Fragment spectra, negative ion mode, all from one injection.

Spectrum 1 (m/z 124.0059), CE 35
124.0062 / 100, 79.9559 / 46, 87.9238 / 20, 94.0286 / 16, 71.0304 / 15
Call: Reads as inorganic or metal-containing ion. A better scan would help confirm this. The spectrum may be mixed. Elutes at 10.8 min.

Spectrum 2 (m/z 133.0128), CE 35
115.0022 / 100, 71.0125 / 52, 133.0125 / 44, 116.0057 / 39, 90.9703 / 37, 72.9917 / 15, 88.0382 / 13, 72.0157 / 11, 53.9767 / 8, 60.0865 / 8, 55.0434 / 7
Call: Losses from the precursor: H2O to 115.0022. The spectrum may be mixed. Elutes at 10.8 min.

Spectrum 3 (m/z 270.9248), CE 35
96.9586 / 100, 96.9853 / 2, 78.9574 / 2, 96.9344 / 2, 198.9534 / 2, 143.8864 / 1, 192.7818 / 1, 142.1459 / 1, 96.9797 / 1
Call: Reads as inorganic or metal-containing ion. Elutes at 10.6 min.

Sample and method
Source: Mus musculus
Instrument: Thermo Q Exactive Orbitrap
Study design: Atlas of mouse fetal tissue metabolism from mid to late gestation in normal and diabetic (Akita) pregnancy, using 13C-glucose infusion of dams. Fetal brain and heart and maternal serum were compared across embryonic days and maternal genotype.
Health: normal pregnancy (euglycemic)
Time: embryonic day 15
Genotype: wild type dam
Treatment: 13C-glucose infusion of dam for 3 hours
Material: fetal brain
Project: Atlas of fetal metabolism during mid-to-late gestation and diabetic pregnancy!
